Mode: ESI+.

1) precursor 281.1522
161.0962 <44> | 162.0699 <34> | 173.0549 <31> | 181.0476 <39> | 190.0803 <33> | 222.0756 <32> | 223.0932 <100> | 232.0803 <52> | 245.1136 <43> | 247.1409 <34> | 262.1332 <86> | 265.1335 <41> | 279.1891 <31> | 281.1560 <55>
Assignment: Best ion formula, uncertain: C19H21O2+. A better scan would help confirm this. Retention 206 s.

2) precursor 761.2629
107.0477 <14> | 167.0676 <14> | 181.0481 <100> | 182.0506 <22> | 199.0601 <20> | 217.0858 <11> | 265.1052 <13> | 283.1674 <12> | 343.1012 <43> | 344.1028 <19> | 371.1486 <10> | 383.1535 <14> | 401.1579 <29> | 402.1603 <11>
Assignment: Best ion formula, uncertain: C37H45O17+. This ion alone may not settle the call. Retention 212 s.

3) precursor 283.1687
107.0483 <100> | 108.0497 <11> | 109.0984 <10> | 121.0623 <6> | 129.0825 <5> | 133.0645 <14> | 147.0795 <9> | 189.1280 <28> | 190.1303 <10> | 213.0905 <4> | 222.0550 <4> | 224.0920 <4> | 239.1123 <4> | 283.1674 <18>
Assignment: Best ion formula, uncertain: C19H23O2+. A better scan would help confirm this. Retention 212 s.

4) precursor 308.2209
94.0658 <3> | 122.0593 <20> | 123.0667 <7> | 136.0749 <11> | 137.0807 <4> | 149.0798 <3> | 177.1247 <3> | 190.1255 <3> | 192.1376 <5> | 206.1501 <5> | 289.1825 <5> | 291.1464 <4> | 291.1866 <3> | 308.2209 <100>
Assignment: Fragments: 192.1376 C12H18NO+, 136.0749 C8H10NO+, 122.0593 C7H8NO+, 94.0658 C6H8N+. Best ion formula, uncertain: C18H30NO3+. Retention 216 s.
Candidates for C18H29NO3 [M+H]+, with the chance of each: 1-hydroxy-12-(5-hydroxy-6-methylpyridin-2-yl)dodecan-6-one, Cc1nc(CCCCCCC(=O)CCCCCO)ccc1O: 0.15; CCCCN(CC(C)C(=O)O)c1ccc(OCC(C)C)cc1: 0.03; Cc1nc(CCCCCCCC(=O)CCCCO)ccc1O (in silico): 0.03; not listed: 0.79

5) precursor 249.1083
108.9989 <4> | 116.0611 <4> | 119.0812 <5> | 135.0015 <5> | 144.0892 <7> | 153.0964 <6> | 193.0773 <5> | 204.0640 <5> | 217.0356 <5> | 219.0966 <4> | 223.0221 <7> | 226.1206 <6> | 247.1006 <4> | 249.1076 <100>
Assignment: Precursor loses CH2O to 219.0966. Ion formula C12H18NaO4+; adduct and structure open. This ion alone may not settle the call. Retention 217 s.

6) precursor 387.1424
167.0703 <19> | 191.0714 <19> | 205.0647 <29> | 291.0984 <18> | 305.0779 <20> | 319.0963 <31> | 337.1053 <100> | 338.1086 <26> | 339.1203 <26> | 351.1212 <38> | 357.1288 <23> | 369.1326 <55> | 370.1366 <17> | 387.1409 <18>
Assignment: Precursor loses H2O to 369.1326, CH2O to 357.1288, 2 H2O to 351.1212. Best ion formula, uncertain: C21H23O7+. Retention 218 s.
Candidates for C21H22O7 [M+H]+, with the chance of each: COc1cc(C2Oc3c(OC)cc(C=CC=O)cc3C2CO)cc(OC)c1O: 0.28; not listed: 0.72

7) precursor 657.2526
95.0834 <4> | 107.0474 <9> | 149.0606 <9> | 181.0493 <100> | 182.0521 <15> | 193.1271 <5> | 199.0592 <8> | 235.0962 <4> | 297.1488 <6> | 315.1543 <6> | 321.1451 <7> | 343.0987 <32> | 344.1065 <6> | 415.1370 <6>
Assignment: Fragment formulas: 343.0987 C15H19O9+, 181.0493 C9H9O4+, 149.0606 C9H9O2+, 107.0474 C7H7O+. Best ion formula, uncertain: C34H41O13+. Retention 219 s.

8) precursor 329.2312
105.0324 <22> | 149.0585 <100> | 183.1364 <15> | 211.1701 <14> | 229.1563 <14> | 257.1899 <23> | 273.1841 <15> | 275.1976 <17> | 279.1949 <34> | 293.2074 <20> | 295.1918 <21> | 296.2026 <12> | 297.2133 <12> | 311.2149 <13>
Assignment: Precursor loses 2 H2O to 293.2074, 3 H2O to 275.1976. Best ion formula, uncertain: C18H33O5+. A better scan would help confirm this. Retention 220 s.

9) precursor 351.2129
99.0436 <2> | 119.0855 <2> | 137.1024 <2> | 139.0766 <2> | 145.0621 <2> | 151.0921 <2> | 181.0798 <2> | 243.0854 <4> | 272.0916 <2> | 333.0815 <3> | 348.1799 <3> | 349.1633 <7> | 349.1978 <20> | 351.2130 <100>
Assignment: Ion formula C18H32NaO5+; adduct and structure open. This ion alone may not settle the call. Retention 222 s.

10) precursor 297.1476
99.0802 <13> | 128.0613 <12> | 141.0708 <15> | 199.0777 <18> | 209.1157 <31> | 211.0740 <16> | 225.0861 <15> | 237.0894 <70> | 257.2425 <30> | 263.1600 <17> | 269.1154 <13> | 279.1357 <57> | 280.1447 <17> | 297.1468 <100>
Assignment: Precursor loses H2O to 279.1357, C2H4 to 269.1154. Fragments: 279.1357 C19H19O2+, 237.0894 C16H13O2+, 209.1157 C12H17O3+. Best ion formula, uncertain: C19H21O3+. Retention 225 s.

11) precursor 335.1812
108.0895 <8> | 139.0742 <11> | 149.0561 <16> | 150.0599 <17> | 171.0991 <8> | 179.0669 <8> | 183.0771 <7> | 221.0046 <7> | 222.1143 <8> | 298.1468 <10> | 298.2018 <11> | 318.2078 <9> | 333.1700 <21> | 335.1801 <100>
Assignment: Best ion formula, uncertain: C17H28NaO5+. This ion alone may not settle the call. Retention 226 s.

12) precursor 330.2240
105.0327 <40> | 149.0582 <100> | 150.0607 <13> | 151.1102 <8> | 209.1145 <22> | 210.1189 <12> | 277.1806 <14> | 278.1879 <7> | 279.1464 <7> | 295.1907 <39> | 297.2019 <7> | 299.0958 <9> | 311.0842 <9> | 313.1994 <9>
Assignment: Best ion formula, uncertain: C17H32NO5+. A better scan would help confirm this. Retention 226 s.

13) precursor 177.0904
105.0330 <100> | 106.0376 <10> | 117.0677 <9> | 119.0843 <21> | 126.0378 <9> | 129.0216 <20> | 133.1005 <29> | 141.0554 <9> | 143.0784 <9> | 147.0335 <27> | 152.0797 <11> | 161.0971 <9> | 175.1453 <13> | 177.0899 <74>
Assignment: Precursor loses CO2 to 133.1005. Best ion formula, uncertain: C11H13O2+. Retention 230 s.

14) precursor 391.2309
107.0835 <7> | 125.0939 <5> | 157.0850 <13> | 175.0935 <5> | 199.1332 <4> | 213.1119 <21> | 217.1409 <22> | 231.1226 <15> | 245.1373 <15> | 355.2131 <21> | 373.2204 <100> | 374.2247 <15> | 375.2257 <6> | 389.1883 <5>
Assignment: Precursor loses H2O to 373.2204. Best ion formula, uncertain: C19H35O8+. Retention 232 s.

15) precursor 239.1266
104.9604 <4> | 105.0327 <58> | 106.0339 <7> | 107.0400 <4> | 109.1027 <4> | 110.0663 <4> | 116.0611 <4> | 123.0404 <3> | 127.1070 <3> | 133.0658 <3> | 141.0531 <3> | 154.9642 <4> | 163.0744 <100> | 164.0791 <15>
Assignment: Likely formula C13H18O4 ([M+H]+, ion C13H19O4+). Class: Benzene and substituted derivatives. A better scan would help confirm this. Retention 235 s.
Candidates for C13H18O4 [M+H]+, with the chance of each: 1-(2-hydroxypropoxy)propan-2-yl benzoate, CC(O)COCC(C)OC(=O)c1ccccc1: 0.29; 3-(3-hydroxypropoxy)propyl benzoate, O=C(OCCCOCCCO)c1ccccc1: 0.10; 2-(2-hydroxypropoxy)propyl benzoate, CC(O)COC(C)COC(=O)c1ccccc1: 0.05; 1-(1-hydroxypropan-2-yloxy)propan-2-yl benzoate, CC(CO)OCC(C)OC(=O)c1ccccc1: 0.05; 2-(1-hydroxypropan-2-yloxy)propyl benzoate, CC(CO)OC(C)COC(=O)c1ccccc1: 0.03; not listed: 0.48

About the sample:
Organism or sample type: Homo sapiens
Instrument: maXis
Material: skin swab
Dataset: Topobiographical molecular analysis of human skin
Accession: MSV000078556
